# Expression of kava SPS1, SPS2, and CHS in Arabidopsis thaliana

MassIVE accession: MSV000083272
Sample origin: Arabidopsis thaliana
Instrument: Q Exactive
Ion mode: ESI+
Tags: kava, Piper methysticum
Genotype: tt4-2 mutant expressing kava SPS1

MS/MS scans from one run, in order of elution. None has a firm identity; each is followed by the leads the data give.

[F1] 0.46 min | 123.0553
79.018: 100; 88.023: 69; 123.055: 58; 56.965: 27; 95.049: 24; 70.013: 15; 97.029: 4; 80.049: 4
Ion C6H7N2O+, likely [M+H]+ of C6H6N2O; structure open.

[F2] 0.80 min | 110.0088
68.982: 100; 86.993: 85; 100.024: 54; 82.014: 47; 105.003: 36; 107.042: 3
Likely magnesium adduct ion: MgC3H4NO2+.

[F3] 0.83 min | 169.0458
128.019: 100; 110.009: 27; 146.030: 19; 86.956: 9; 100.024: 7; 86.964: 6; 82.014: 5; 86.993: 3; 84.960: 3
Likely magnesium adduct ion: MgC5H9N2O3+.

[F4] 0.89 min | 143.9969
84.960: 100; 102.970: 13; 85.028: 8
Likely inorganic or metal-containing ion.

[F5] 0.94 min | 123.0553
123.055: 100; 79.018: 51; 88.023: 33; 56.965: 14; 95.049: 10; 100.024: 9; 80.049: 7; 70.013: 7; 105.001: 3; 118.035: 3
Ion C6H7N2O+, likely [M+H]+ of C6H6N2O; structure open.

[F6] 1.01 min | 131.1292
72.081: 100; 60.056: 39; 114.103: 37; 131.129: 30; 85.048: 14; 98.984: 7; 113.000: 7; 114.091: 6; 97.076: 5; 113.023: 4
[M+H]+ of C5H14N4, probably Agmatine, N=C(N)NCCCCN. Class: Organonitrogen compounds.
Structure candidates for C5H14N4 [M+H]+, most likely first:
Agmatine, N=C(N)NCCCCN (89%)
none of these (11%)

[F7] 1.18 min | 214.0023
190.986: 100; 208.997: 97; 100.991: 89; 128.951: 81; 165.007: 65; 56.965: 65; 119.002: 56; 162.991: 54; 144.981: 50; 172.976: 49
Likely inorganic or metal-containing ion.

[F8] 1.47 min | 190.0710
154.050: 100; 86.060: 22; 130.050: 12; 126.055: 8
Fragment formulas: 154.050 C7H8NO3+, 86.060 C4H8NO+. Ion C7H12NO5+, likely [M+H]+ of C7H11NO5; structure open. Class: Carboxylic acids and derivatives.
Structure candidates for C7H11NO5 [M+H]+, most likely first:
4-[(2-carboxyacetyl)amino]butanoic acid, O=C(O)CCCNC(=O)CC(=O)O (in silico) (16%)
O=C(O)CCCNC(=O)C(=O)CO (in silico) (3%)
none of these (81%)

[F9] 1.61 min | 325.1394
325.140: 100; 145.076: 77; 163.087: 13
Main product ions: 163.087 C9H11N2O+, 145.076 C9H9N2+. Ion C15H21N2O6+, likely [M+H]+ of C15H20N2O6; structure open.

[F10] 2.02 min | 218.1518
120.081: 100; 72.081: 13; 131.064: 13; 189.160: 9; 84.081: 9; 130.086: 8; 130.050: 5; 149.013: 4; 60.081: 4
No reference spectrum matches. No formula scored well. Low-mass fragments fit 130.086 C6H12NO2+, 130.050 C5H8NO3+, 84.081 C5H10N+, 72.081 C4H10N+.

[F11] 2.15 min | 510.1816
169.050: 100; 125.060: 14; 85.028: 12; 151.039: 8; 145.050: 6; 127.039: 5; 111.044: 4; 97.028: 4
[M+NH4]+ of C20H28O14; a weak lead is COc1cc(C(=O)OC2OC(CO)C(O)C(O)C2O)ccc1OC1OC(CO)C(O)C(O)C1O or something close to it.

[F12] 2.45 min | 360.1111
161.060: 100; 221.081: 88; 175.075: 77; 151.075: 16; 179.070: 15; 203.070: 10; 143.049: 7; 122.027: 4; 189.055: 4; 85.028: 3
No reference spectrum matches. Ranked ion formulas (unconfirmed): C15H22NO7S+, score 0.83; C18H19ClN3O3+, score 0.17. Low-mass fragments fit 151.075 C9H11O2+.

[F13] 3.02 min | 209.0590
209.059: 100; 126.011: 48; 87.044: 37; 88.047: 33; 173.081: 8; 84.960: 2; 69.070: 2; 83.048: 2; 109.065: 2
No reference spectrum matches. No formula scored well. Mass differences fit HCl to 173.081. Low-mass fragments fit 173.081 C8H13O4+, 87.044 C4H7O2+.

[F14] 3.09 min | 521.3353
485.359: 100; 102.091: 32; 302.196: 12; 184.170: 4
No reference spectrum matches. No formula scored well. Mass differences fit HCl to 485.359. Low-mass fragments fit 102.091 C5H12NO+.

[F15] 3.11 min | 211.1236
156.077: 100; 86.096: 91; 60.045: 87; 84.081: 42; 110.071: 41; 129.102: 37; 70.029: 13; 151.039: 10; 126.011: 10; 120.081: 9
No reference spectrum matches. No formula scored well. Low-mass fragments fit 86.096 C5H12N+, 60.045 C2H6NO+. Commonly read as 86.096 (leucine or isoleucine immonium), though other structures fit.

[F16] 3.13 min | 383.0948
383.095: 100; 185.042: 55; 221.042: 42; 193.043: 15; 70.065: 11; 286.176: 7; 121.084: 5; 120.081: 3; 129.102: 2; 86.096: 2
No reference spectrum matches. No formula scored well. Mass differences fit C6H10O5 to 221.042. Low-mass fragments fit 70.065 C4H8N+. Commonly read as 70.065 (proline immonium), though other structures fit.

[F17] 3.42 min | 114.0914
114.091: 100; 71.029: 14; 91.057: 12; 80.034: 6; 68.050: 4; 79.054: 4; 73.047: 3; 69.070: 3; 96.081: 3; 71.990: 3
Main product ions: 79.054 C6H7+, 69.070 C5H9+, 68.050 C4H6N+. Ion C6H12NO+, likely [M+H]+ of C6H11NO; structure open.

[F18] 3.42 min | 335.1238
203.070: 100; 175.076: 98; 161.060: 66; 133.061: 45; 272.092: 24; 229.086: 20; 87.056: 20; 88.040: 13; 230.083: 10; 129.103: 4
Ion C16H19N2O6+, likely [M+H]+ of C16H18N2O6; structure open.
Structure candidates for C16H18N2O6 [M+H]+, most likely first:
COc1cc(C=CC=CC(=O)NC(CC(N)=O)C(=O)O)ccc1O (in silico) (13%)
none of these (87%)

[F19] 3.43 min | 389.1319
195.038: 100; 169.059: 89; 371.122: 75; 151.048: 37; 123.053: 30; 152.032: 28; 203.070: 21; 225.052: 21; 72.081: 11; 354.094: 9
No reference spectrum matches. Ranked ion formulas (unconfirmed): C17H22N2NaO7+, score 0.62; C12H26N2O10P+, score 0.28. The first would be C17H22N2O7 as [M+Na]+. Under C17H22N2NaO7+: fragment formulas: 371.122 C17H20N2NaO6+, 195.038 C6H8N2NaO4+, 169.059 C5H10N2NaO3+. Mass differences fit H2O to 371.122.

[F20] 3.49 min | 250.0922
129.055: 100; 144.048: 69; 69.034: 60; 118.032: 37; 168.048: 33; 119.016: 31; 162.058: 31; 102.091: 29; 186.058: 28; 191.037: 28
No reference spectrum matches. No formula scored well. Low-mass fragments fit 129.055 C6H9O3+, 102.091 C5H12NO+, 69.034 C4H5O+.

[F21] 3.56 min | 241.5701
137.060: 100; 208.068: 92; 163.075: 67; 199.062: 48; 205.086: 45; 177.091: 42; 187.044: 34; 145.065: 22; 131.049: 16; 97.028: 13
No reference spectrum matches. No formula scored well.

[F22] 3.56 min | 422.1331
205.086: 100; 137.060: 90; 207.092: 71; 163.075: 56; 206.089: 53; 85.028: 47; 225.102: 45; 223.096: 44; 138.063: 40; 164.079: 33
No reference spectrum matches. No formula scored well. Low-mass fragments fit 137.060 C8H9O2+, 85.028 C4H5O2+.

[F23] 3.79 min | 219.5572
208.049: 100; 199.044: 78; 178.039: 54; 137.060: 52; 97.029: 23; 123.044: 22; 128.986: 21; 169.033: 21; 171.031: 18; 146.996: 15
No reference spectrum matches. No formula scored well.

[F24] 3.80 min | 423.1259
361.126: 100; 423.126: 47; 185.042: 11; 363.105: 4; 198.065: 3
Ion C18H24NaO10+, likely [M+Na]+ of C18H24O10; structure open.

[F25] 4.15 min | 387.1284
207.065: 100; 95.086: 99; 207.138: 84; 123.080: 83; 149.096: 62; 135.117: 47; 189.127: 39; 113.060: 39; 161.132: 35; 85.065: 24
[M+H]+ of C17H22O10; a weak lead is Sinapoylhexoside, COc1cc(C=CC(=O)OC2OC(CO)C(O)C(O)C2O)cc(OC)c1O or something close to it.

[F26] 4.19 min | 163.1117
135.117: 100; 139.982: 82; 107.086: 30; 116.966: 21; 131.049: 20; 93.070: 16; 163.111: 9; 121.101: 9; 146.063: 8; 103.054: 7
Ion formula probably C11H15O+. May be an in-source fragment.

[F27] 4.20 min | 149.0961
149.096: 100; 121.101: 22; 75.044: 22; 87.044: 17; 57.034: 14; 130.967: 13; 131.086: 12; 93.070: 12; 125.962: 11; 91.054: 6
Fragments: 131.086 C10H11+, 121.101 C9H13+, 93.070 C7H9+, 91.054 C7H7+, 57.034 C3H5O+. Ion formula C10H13O+; adduct and structure open.

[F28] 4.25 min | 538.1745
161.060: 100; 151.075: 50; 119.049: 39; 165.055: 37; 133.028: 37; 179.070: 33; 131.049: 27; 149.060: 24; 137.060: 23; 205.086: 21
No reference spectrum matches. Ranked ion formulas (unconfirmed): C25H32NO10S+, score 0.26; C19H33NNaO15+, score 0.23. Low-mass fragments fit 137.060 C8H9O2+.

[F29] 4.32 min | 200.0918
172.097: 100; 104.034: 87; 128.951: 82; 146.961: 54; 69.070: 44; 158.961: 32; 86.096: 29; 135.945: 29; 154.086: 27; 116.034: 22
Ion formula probably C9H14NO4+.

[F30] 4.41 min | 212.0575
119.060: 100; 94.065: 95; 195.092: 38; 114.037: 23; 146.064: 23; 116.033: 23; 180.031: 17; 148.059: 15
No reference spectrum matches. No formula scored well. Mass differences fit CH4O to 180.031. Low-mass fragments fit 119.060 C7H7N2+, 94.065 C6H8N+.

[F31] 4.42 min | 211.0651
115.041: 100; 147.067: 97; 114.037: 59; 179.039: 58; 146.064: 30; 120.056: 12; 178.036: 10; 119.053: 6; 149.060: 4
Ion formula C7H16NO2S2+; adduct and structure open. What was isolated is the M+1 isotope of that ion.

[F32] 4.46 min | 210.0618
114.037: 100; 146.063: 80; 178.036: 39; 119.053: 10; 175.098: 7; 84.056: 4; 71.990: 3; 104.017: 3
Ion C7H16NO2S2+, likely [M+H]+ of C7H15NO2S2; structure open.

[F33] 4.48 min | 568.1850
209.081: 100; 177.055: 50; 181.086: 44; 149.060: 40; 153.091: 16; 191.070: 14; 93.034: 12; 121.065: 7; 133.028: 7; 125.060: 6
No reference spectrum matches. Ranked ion formulas (unconfirmed): C20H35NNaO16+, score 0.65; C26H34NO11S+, score 0.20. The first would be C20H35NO16 as [M+Na]+. Under C20H35NNaO16+: main product ions: 209.081 C11H13O4+, 181.086 C10H13O3+, 177.055 C10H9O3+.

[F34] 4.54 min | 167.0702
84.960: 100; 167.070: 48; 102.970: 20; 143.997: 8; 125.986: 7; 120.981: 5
Ion formula C9H11O3+; adduct and structure open. May be an in-source fragment. Much of the strong signal is not assigned to this ion.
